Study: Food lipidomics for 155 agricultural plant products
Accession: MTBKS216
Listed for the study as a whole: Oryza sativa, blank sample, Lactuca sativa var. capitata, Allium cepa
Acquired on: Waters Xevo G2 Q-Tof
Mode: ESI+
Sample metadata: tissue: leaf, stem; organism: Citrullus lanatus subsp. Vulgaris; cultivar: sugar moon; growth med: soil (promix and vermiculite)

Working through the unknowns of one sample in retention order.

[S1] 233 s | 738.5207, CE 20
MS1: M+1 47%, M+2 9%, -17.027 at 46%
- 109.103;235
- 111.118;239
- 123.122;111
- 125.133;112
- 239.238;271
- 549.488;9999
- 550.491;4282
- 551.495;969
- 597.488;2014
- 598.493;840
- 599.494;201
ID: Ranked ion formulas (unconfirmed): C38H77NO10P+ (score 0.14, explains 97%).

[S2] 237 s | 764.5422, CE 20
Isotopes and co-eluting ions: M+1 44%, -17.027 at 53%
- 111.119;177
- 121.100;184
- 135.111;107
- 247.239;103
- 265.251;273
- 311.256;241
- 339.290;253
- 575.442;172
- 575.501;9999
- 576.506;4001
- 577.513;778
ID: Tentative composition C40H79NO10P+. Likely class: Glycerophospholipids. Estimated probability 0.86.

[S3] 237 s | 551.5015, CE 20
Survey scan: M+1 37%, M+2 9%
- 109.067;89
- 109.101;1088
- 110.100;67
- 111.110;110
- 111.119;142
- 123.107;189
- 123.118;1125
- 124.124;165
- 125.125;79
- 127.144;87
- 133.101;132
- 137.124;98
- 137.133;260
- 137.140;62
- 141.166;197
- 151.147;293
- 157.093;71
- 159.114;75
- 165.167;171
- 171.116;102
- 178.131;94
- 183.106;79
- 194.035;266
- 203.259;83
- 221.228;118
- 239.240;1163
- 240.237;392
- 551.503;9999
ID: Ion formula C35H67O4+; adduct and structure open. Likely class: Glycerolipids. A better scan would help confirm this. Estimated probability 0.96.
Peak assignments: 551.503 = precursor; 221.228 = C16H29+; 171.116 = C13H15+; 151.147 = C11H19+; 137.133 = C10H17+; 133.101 = C10H13+; 123.118 = C9H15+; 109.101 = C8H13+

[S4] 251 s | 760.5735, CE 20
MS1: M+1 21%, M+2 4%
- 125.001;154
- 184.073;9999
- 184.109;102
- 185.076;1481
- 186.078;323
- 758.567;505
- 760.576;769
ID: Likely the lipid PC 34:2 (C42H80NO8P, [M+H]+). What was isolated is the M+2 isotope of that ion. Estimated probability 0.75.

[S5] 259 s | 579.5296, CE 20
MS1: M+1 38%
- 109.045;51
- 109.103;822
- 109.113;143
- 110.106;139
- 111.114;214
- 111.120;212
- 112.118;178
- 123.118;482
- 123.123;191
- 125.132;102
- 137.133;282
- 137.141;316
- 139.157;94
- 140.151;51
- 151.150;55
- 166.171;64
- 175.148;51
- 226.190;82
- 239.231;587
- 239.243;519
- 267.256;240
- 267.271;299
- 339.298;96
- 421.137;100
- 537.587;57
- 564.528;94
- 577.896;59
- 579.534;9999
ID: Fragments with one fitting formula: 151.150 C11H19+, 137.133 C10H17+, 125.132 C9H17+, 123.118 C9H15+, 109.103 C8H13+.

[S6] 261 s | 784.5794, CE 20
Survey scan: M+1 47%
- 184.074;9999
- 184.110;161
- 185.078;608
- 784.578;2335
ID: Likely formula C44H82NO8P ([M+H]+, ion C44H83NO8P+). Estimated probability 0.81.

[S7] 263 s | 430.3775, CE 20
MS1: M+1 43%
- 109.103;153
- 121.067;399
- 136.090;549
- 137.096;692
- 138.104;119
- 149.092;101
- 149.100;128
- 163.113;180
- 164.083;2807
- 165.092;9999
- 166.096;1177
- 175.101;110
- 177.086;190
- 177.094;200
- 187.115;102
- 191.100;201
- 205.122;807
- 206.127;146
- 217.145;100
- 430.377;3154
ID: Likely formula C29H48O2 ([M+H]+, ion C29H49O2+). What was isolated is the M+1 isotope of that ion. Estimated probability 0.73.

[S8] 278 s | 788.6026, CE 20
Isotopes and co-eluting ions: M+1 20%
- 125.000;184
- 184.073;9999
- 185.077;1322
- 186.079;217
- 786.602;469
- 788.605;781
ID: Ion formula C44H85NO8P+; adduct and structure open. Likely class: Glycerophospholipids. What was isolated is the M+2 isotope of that ion. Estimated probability 0.97.

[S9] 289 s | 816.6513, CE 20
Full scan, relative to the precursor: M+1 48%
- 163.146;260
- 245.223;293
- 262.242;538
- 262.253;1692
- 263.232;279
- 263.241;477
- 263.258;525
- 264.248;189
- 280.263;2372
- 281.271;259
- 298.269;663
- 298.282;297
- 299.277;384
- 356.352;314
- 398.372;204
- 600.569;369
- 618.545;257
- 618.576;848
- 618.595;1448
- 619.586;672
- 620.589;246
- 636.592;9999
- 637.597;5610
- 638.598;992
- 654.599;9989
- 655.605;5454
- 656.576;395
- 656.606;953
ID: Tentatively the lipid HexCer 40:1;O4 (C46H89NO10, [M+H]+). Estimated probability 0.66.
Peak assignments: 655.605 = C44H79O3+ (C2H11NO7 lost); 654.599 = C40H80NO5+ (C6H10O5 lost); 637.597 = C44H77O2+ (C2H13NO8 lost); 636.592 = C40H78NO4+ (C6H12O6 lost); 619.586 = C44H75O+ (C2H15NO9 lost); 618.595 = C44H76N+ (C2H14O10 lost); 280.263 = C18H34NO+; 262.253 = C18H32N+

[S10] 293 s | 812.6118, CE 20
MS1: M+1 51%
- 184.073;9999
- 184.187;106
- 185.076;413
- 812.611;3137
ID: Likely formula C46H86NO8P ([M+H]+, ion C46H87NO8P+). Estimated probability 0.81.
Peak assignments: 812.611 = precursor; 184.073 = C5H15NO4P+

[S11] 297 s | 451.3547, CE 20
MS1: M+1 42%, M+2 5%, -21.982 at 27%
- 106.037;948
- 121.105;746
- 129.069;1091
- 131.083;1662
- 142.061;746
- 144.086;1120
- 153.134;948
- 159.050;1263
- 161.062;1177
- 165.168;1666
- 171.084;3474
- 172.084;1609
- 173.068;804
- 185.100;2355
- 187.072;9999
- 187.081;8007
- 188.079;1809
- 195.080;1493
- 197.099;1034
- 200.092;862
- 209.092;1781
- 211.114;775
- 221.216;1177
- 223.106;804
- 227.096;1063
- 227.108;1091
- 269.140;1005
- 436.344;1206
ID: Tentative composition C29H48NaO2+. Another ion of the same compound would help confirm this. Much of the strong signal is not assigned to this ion.

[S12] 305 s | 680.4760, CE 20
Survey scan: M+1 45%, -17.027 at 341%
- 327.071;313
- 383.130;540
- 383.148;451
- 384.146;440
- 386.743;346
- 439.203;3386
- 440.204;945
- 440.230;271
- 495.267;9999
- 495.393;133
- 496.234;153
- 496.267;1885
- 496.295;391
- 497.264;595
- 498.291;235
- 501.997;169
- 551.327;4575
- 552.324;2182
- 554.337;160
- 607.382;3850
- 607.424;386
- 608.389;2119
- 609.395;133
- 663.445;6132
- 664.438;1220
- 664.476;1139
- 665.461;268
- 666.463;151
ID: Tentative composition C42H67NO4P+. Likely class: Organic phosphoric acids and derivatives. Estimated probability 0.74.
Peak assignments: 608.389 = C37H55NO4P+ (C5H12 lost); 552.324 = C33H47NO4P+ (C9H20 lost); 551.327 = C34H48O4P+ (C8H19N lost); 495.267 = C30H40O4P+ (C12H27N lost); 439.203 = C26H32O4P+

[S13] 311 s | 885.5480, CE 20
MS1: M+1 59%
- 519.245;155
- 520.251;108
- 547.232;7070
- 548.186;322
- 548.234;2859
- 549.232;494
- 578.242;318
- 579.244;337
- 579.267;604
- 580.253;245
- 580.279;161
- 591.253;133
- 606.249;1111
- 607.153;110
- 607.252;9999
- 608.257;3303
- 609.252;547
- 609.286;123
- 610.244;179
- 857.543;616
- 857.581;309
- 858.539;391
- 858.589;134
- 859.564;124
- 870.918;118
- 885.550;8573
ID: Likely formula C55H72N4O6 ([M+H]+, ion C55H73N4O6+). Likely class: Tetrapyrroles and derivatives. Estimated probability 0.88.
Peak assignments: 885.550 = precursor; 607.252 = C35H35N4O6+; 547.232 = C33H31N4O4+
Structure candidates for C55H72N4O6 [M+H]+, most likely first: C=CC1=C(C)C2=NC1=CC1=NC(=C(CC)C1=CO)C=c1[nH]c3c(c1C)C(=O)C(C(=O)OC)C=3C1=NC(=C2)C(C)C1CCC(=O)OCC=C(C)CCCC(C)CCCC(C)CCCC(C)C 30%; C=CC1=C(C)C2=NC1=CC1=NC(=CC3=NC4=C(C5=NC(=C2)C(C)C5CCC(=O)OCC=C(C)CCCC(C)CCCC(C)CCCC(C)C)C(O)(C(=O)OC)C(=O)C4=C3C)C(CC)=C1C 7%; C=CC1=C2C=C3N=C(C=c4[nH]c5c(c4C)C(=O)C(C(=O)OC)C=5C4=NC(=CC(=N2)C1=CO)C(C)C4CCC(=O)OCC=C(C)CCCC(C)CCCC(C)CCCC(C)C)C(CC)=C3C 4%; other 59%

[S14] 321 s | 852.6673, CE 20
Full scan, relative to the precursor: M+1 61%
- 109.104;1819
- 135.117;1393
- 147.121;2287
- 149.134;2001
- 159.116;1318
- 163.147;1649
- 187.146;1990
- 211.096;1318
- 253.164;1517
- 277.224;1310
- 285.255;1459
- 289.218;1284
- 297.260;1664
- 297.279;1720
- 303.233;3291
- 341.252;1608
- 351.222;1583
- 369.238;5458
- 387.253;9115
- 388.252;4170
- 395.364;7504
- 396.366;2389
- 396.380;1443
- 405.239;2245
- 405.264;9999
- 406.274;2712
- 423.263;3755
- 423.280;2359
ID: Tentative composition C53H90NO7+. Estimated probability 0.58.
Peak assignments: 406.274 = C27H36NO2+; 405.264 = C24H37O5+; 405.239 = C27H33O3+; 396.380 = C25H50NO2+; 395.364 = C29H47+; 388.252 = C23H34NO4+; 387.253 = C24H35O4+; 303.233 = C20H31O2+; 297.279 = C19H37O2+; 297.260 = C22H33+; 289.218 = C19H29O2+; 285.255 = C21H33+; 253.164 = C11H25O6+; 211.096 = C11H15O4+; 187.146 = C14H19+; 163.147 = C12H19+; 159.116 = C12H15+; 149.134 = C11H17+; 135.117 = C10H15+

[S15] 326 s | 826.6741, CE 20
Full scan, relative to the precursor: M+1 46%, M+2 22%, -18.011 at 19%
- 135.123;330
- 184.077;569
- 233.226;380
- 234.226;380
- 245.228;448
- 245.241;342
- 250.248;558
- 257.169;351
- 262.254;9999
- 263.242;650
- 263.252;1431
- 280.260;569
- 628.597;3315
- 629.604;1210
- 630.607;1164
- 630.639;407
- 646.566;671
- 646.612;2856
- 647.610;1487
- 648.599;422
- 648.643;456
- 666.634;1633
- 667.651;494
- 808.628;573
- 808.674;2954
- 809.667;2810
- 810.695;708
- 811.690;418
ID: Tentatively the lipid HexCer 42:2;O3 (C48H91NO9, [M+H]+). Estimated probability 0.52.
Peak assignments: 808.674 = C48H90NO8+ (H2O lost); 666.634 = C42H84NO4+ (C6H8O5 lost); 648.643 = C46H82N+ (C2H10O9 lost); 648.599 = C41H78NO4+ (C7H14O5 lost); 647.610 = C46H79O+ (C2H13NO8 lost); 646.612 = C42H80NO3+ (C6H12O6 lost); 646.566 = C37H76NO7+ (C11H16O2 lost); 630.607 = C38H80NO5+ (C10H12O4 lost); 628.597 = C42H78NO2+ (C6H14O7 lost); 262.254 = C18H32N+; 245.228 = C18H29+; 184.077 = C12H10NO+

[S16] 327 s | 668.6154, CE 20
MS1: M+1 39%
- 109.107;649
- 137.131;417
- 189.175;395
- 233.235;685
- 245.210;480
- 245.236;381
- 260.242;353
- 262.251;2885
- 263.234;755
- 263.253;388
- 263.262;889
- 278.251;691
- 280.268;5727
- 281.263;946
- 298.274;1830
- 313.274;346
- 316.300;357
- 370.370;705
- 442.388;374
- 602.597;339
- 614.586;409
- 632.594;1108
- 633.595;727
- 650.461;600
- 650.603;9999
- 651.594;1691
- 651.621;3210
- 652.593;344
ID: Tentatively the lipid Cer 41:1;O4 (C41H81NO5, [M+H]+). Estimated probability 0.58.
Peak assignments: 651.594 = C41H79O5+ (NH3 lost); 650.603 = C41H80NO4+ (H2O lost); 632.594 = C41H78NO3+ (2 H2O lost); 614.586 = C41H76NO2+ (3 H2O lost); 370.370 = C23H48NO2+; 298.274 = C18H36NO2+; 278.251 = C18H32NO+; 263.234 = C18H31O+; 262.251 = C18H32N+; 245.210 = C14H29O3+

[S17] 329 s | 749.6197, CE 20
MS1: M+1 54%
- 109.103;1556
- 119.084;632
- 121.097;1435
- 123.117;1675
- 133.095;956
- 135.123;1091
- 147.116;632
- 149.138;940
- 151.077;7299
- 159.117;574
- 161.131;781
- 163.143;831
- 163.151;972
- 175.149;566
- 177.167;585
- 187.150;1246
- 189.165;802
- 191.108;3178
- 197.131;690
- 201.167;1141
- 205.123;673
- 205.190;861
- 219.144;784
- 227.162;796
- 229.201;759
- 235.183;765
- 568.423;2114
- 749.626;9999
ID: Tentative composition C53H81O2+. A better scan would help confirm this. Estimated probability 0.76.
Peak assignments: 749.626 = precursor; 205.123 = C13H17O2+; 197.131 = C15H17+; 191.108 = C12H15O2+; 189.165 = C14H21+; 187.150 = C14H19+; 175.149 = C13H19+; 161.131 = C12H17+; 159.117 = C12H15+; 151.077 = C9H11O2+; 147.116 = C11H15+; 123.117 = C9H15+; 119.084 = C9H11+
Structure candidates for C53H80O2 [M+H]+, most likely first: Plastoquinone, CC(C)=CCCC(C)=CCCC(C)=CCCC(C)=CCCC(C)=CCCC(C)=CCCC(C)=CCCC(C)=CCCC(C)=CCC1=CC(=O)C(C)=C(C)C1=O 31%; CC(C)=CCCC(C)=CCCC(C)=CCCC(C)=CCCC(C)=CCCC=C(C)CCC(C)=CCCC(C)=CCCC(C)=CCC1=CC(=O)C(C)=C(C)C1=O 7%; other 62%

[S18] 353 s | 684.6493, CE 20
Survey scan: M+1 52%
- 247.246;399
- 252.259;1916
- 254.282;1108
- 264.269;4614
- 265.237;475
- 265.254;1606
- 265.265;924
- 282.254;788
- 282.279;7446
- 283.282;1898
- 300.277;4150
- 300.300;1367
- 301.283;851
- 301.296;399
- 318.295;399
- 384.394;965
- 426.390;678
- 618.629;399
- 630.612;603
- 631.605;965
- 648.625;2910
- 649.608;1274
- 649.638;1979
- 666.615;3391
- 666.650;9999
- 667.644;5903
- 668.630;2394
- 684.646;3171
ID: Ion formula C42H86NO5+; adduct and structure open. Likely class: Sphingolipids. A better scan would help confirm this. Estimated probability 0.97.
Peak assignments: 684.646 = precursor; 649.608 = C42H81O4+ (H2O + NH3 lost); 648.625 = C42H82NO3+ (2 H2O lost); 631.605 = C42H79O3+ (2 H2O + NH3 lost); 630.612 = C42H80NO2+ (3 H2O lost); 426.390 = C26H52NO3+; 282.279 = C18H36NO+; 265.254 = C18H33O+; 264.269 = C18H34N+; 254.282 = C17H36N+

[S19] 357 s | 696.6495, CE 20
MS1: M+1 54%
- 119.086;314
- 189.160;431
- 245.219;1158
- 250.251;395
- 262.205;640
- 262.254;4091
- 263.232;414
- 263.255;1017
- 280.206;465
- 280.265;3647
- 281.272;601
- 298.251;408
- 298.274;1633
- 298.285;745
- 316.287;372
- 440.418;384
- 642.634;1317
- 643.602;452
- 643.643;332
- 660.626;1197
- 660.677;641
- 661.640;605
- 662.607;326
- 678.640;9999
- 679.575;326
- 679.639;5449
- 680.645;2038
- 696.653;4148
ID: Likely formula C43H85NO5 ([M+H]+, ion C43H86NO5+). Likely class: Sphingolipids. Estimated probability 0.95.
Peak assignments: 696.653 = precursor; 678.640 = C43H84NO4+ (H2O lost); 660.626 = C43H82NO3+ (2 H2O lost); 643.602 = C43H79O3+ (2 H2O + NH3 lost); 642.634 = C40H84NO4+ (C3H2O lost); 298.274 = C18H36NO2+; 280.265 = C18H34NO+; 262.254 = C18H32N+
